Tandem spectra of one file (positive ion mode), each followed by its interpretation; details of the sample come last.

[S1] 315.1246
105.0313;0.244, 127.1468;0.162
148.8549;0.172, 149.0334;0.106
149.0592;1.000 <C9H9O2+ (*CCOC(=O)c1ccccc1)>, 213.2218;0.146
Assignment: [M+H]+ of C18H18O5, probably Diethylene glycol dibenzoate, O=C(OCCOCCOC(=O)c1ccccc1)c1ccccc1. A better scan would help confirm this. Observed at 8.6 min.
Structure candidates for C18H18O5 [M+H]+, most likely first: Diethylene glycol dibenzoate, O=C(OCCOCCOC(=O)c1ccccc1)c1ccccc1 (71%) | not listed (29%)

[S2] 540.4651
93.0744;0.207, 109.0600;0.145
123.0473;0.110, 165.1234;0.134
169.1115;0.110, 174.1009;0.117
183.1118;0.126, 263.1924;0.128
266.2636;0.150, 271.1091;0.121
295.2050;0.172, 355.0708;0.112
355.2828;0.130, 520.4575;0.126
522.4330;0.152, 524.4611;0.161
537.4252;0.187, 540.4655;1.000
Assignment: Neutral losses: HF to 520.4575. Observed at 8.6 min.

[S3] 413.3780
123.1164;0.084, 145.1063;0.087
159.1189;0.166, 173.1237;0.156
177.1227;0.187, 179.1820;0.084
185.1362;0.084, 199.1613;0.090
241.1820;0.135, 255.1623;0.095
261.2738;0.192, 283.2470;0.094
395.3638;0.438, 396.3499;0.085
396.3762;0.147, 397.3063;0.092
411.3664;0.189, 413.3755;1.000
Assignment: Best ion formula, uncertain: C29H49O+. Observed at 8.5 min.

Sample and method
Source given for the study: environmental samples
MS platform: maXis
Study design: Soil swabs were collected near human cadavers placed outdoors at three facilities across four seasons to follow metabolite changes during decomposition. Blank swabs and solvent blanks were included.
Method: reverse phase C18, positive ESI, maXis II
Setting: semi-arid steppe facility
Material: soil swab near human cadaver
Treatment: cadaver decomposition
Dataset: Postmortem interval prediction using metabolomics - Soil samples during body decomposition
